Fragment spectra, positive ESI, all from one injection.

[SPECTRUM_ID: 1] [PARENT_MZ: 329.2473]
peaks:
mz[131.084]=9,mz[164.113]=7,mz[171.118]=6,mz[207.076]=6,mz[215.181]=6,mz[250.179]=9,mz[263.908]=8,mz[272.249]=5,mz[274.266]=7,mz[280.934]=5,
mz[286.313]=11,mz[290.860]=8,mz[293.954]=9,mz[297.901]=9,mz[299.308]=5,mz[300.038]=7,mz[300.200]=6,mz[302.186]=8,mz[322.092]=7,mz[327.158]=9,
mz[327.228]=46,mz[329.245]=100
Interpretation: Formula candidates: C22H33O2+ 0.10. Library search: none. RT 10.8 min.

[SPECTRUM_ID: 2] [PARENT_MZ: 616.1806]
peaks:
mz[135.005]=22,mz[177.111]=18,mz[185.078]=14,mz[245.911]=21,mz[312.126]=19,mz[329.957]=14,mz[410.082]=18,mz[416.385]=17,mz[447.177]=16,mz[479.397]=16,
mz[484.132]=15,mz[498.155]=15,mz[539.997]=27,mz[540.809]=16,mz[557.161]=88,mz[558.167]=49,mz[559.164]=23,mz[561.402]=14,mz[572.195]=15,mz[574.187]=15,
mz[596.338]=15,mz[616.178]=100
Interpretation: Mass differences fit C5H8O4 to 484.132. No formula scored well. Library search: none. RT 11.4 min.

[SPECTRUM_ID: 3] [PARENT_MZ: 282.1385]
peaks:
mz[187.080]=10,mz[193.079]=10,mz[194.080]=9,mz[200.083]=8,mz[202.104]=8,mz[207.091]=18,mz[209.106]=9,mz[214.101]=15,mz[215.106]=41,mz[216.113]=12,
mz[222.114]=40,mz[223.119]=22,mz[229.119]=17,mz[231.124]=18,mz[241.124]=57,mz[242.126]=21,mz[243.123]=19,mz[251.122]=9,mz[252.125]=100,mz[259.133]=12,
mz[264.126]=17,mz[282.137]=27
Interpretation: Mass differences fit H2O to 264.126, CH2O to 252.125, C2H4O2 to 222.114. No formula scored well. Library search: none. RT 11.5 min.

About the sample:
Source given for the study: mixed oral bacterial isolates
MS platform: maXis
Material: biofilm extract
Project: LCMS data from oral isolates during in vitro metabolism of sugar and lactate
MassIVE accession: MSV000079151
